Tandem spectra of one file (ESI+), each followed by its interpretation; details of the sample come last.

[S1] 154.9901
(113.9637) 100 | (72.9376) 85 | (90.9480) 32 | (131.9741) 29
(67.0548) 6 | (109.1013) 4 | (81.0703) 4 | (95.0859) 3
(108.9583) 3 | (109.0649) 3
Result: Reads as inorganic or metal-containing ion. (p = 0.80). Retention 61 s.

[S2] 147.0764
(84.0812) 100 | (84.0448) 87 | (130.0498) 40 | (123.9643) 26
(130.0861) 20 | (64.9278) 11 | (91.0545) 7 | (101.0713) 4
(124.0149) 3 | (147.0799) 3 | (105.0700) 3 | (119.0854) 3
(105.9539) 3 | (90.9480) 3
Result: Losses from the precursor: NH3 to 130.0498. Main product ions: 130.0498 C5H8NO3+, 84.0448 C4H6NO+. [M+H]+ of C5H10N2O3: Glutamine, NC(=O)CCC(N)C(=O)O. Retention 60 s.

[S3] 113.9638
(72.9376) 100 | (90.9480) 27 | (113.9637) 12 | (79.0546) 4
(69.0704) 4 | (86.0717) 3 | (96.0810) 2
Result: Probably not a sample metabolite as such: iron adduct ion, FeC2H4NO+. (p = 0.97). Retention 63 s.

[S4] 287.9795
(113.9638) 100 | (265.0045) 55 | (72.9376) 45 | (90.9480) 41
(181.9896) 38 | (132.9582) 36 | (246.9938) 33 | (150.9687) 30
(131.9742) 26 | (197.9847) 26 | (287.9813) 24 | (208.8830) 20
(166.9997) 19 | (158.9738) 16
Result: Reads as inorganic or metal-containing ion. (p = 0.80). Retention 67 s.

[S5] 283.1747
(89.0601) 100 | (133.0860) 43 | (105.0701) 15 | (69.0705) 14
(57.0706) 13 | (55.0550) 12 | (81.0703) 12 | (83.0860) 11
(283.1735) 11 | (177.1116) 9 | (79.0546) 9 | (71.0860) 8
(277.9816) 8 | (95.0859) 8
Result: Fragment formulas: 105.0701 C8H9+, 89.0601 C4H9O2+. [M+H]+ of C12H26O7; best candidate, uncertain: Hexaethylene glycol, OCCOCCOCCOCCOCCOCCO. (p = 0.68). Retention 81 s.
Possible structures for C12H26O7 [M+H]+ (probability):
  Hexaethylene glycol, OCCOCCOCCOCCOCCOCCO 0.68
  not listed 0.32

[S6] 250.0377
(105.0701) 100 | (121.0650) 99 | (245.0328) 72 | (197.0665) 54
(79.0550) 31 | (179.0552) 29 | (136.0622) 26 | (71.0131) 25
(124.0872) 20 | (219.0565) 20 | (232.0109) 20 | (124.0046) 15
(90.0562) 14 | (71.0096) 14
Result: Fragments with one fitting formula: 121.0650 C8H9O+, 105.0701 C8H9+, 79.0550 C6H7+, 71.0131 C3H3O2+. No formula scored well. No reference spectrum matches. Retention 79 s.

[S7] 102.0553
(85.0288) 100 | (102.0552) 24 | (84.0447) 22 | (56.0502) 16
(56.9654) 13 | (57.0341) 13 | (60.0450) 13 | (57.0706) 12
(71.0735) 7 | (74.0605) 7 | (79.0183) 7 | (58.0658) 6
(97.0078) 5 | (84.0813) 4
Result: Losses from the precursor: NH3 to 85.0288, H2O to 84.0447, CH3NO to 57.0341, CH2O2 to 56.0502. Assigned ions: 85.0288 C4H5O2+, 84.0447 C4H6NO+. Ion C4H8NO2+, likely [M+H]+ of C4H7NO2; structure open. (p = 0.73). Retention 75 s.
Possible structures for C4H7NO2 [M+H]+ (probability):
  Acetoacetamide, CC(=O)CC(N)=O 0.33
  not listed 0.67

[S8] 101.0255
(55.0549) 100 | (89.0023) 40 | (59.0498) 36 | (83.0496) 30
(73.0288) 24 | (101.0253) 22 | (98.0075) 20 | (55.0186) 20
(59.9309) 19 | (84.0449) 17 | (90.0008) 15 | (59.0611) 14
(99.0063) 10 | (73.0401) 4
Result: Fragments with one fitting formula: 73.0288 C3H5O2+, 55.0186 C3H3O+. No formula scored well. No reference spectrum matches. Retention 67 s.

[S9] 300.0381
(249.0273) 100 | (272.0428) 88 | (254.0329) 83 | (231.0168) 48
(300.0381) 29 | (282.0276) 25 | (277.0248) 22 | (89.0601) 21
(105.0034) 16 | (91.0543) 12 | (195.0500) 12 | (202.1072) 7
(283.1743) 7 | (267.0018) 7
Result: Losses from the precursor: H2O to 282.0276, CH2O2 to 254.0329. Formula candidates: C8H14NO9S+ 0.71. Assuming C8H14NO9S+: main product ions: 272.0428 C7H14NO8S+, 254.0329 C7H12NO7S+, 231.0168 C5H11O8S+. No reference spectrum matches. Retention 60 s.

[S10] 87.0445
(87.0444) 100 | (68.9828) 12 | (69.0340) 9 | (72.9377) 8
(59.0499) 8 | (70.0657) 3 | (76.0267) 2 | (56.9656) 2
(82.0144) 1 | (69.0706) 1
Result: Losses from the precursor: H2O to 69.0340, CO to 59.0499. Fragments with one fitting formula: 69.0340 C4H5O+, 59.0499 C3H7O+. No formula scored well. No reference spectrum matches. Retention 55 s.

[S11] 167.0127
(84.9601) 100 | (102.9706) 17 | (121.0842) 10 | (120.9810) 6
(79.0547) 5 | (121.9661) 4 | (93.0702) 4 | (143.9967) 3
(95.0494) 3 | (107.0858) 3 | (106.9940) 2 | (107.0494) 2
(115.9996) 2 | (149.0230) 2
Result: Reads as inorganic or metal-containing ion. (p = 0.80). Retention 67 s.

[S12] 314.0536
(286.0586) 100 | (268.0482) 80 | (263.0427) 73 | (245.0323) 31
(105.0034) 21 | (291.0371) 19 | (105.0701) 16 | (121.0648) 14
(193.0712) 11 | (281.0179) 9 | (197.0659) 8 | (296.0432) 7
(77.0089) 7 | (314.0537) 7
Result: Losses from the precursor: CO to 286.0586, CH2O2 to 268.0482. Formula candidates: C11H13N3O6P+ 0.52; C12H13ClN3O5+ 0.21. Top candidate: [M+H]+ of C11H12N3O6P. Assuming C11H13N3O6P+: fragment formulas: 286.0586 C10H13N3O5P+, 268.0482 C10H11N3O4P+, 245.0323 C8H10N2O5P+. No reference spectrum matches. Retention 75 s.

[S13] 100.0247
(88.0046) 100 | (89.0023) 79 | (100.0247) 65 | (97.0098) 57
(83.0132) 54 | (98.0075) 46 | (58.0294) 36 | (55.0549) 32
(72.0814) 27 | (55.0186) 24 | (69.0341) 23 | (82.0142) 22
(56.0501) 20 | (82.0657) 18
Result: Losses from the precursor: H2O to 82.0142. No formula scored well. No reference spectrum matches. Retention 53 s.

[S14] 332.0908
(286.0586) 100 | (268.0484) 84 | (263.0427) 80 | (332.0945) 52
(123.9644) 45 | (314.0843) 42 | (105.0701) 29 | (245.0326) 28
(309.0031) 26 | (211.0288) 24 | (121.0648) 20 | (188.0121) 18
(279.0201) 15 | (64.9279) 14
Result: Fragments with one fitting formula: 121.0648 C8H9O+, 105.0701 C8H9+. No formula scored well. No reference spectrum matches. Retention 82 s.

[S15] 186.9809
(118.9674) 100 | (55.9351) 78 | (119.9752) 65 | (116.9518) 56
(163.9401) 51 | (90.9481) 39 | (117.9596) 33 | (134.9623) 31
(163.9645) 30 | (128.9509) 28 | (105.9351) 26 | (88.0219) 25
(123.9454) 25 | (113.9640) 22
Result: Reads as inorganic or metal-containing ion. (p = 0.80). Retention 65 s.

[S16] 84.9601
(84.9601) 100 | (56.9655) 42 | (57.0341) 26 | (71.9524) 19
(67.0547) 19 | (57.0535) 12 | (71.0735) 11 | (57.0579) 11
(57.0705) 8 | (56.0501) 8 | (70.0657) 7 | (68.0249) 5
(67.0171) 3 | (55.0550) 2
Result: Losses from the precursor: CO to 56.9655. No formula scored well. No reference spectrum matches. Retention 63 s.

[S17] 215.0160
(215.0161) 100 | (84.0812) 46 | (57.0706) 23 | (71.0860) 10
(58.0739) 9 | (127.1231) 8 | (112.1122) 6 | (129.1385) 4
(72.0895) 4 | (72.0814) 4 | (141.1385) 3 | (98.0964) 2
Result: No formula scored well. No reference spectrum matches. Retention 50 s.

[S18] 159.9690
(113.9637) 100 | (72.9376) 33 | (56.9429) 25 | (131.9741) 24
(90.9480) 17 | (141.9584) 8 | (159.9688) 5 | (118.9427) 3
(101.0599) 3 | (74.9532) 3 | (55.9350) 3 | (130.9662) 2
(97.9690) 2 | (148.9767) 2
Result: Reads as inorganic or metal-containing ion. (p = 0.80). Retention 45 s.

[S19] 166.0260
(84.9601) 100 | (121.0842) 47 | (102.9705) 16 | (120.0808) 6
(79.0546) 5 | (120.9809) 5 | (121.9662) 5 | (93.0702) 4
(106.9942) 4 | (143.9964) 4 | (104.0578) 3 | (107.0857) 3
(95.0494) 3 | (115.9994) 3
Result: No formula scored well. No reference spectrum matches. Retention 54 s.

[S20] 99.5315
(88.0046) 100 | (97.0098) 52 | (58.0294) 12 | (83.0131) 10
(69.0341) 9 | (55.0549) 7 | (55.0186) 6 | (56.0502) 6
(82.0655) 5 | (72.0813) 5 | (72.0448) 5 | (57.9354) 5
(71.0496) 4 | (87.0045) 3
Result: No formula scored well. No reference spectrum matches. Retention 46 s.

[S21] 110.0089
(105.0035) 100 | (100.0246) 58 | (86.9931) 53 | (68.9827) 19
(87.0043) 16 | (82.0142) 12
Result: Probably not a sample metabolite as such: magnesium adduct ion, MgC3H4NO2+. (p = 0.96). Retention 52 s.

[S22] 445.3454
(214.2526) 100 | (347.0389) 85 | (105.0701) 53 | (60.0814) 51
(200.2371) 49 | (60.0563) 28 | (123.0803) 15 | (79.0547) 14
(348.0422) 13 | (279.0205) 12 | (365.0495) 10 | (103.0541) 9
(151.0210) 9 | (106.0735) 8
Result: Fragments with one fitting formula: 105.0701 C8H9+, 103.0541 C8H7+, 79.0547 C6H7+, 60.0814 C3H10N+. No formula scored well. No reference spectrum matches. Retention 82 s.

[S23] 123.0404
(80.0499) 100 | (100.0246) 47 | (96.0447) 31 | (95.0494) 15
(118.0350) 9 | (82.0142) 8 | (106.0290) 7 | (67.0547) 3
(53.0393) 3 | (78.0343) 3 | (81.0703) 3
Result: Probably not a sample metabolite as such: magnesium adduct ion, MgC4H7N2O+. (p = 0.75). Retention 70 s.

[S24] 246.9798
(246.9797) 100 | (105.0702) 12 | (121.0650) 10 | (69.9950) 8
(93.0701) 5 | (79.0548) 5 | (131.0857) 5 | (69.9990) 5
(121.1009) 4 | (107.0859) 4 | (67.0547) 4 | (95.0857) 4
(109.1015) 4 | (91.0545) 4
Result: No formula scored well. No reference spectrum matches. Retention 83 s.

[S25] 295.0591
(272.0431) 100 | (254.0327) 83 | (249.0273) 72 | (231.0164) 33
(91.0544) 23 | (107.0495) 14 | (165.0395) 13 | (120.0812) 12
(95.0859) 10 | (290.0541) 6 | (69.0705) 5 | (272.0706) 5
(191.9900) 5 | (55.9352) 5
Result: Fragments with one fitting formula: 120.0812 C8H10N+, 107.0495 C7H7O+, 95.0859 C7H11+, 91.0544 C7H7+, 69.0705 C5H9+. No formula scored well. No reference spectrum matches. Retention 55 s.

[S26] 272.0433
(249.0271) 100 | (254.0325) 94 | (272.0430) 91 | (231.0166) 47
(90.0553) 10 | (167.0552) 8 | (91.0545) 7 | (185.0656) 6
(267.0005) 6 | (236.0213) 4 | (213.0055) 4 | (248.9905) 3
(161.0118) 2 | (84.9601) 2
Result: Losses from the precursor: H2O to 254.0325. Fragments with one fitting formula: 91.0545 C7H7+, 90.0553 C3H8NO2+. No formula scored well. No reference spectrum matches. Retention 60 s.

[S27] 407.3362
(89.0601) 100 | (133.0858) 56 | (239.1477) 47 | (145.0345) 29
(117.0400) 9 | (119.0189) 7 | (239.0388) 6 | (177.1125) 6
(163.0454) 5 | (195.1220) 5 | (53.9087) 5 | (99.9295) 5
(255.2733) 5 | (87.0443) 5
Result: [M+H]+ of C22H46O6; a weak lead is Laureth-5, CCCCCCCCCCCCOCCOCCOCCOCCOCCO or something close to it. A better scan would help confirm this. (p = 0.69). Retention 51 s.
Possible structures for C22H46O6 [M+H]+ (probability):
  Laureth-5, CCCCCCCCCCCCOCCOCCOCCOCCOCCO 0.69
  CCCCCCCCC(C)CCOCCOCCOCCOCCOCCO 0.04
  CCCCCCC(C)CCCCOCCOCCOCCOCCOCCO 0.03
  not listed 0.24

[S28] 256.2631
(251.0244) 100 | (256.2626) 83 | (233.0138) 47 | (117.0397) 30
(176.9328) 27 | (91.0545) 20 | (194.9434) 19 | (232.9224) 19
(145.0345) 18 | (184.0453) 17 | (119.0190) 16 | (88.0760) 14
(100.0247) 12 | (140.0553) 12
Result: Ion formula probably C16H34NO+. Much of the strong signal is not assigned to this ion. Retention 60 s.

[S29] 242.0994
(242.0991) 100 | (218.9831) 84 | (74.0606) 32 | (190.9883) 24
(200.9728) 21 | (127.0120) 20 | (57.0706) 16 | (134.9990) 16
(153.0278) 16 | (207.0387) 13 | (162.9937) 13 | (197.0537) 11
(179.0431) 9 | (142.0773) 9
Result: Composition C9H17NNaO5+; not identified further. Another ion of the same compound would help confirm this. Retention 66 s.

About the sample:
Sample origin: Mus musculus infected with Trypanosoma cruzi
Acquired on: q-exactive plus
Study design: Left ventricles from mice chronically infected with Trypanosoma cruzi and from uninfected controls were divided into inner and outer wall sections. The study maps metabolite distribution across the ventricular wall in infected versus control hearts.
Health: chronic Chagas disease
Treatment: Trypanosoma cruzi infection
Material: left ventricle, inner wall
Project: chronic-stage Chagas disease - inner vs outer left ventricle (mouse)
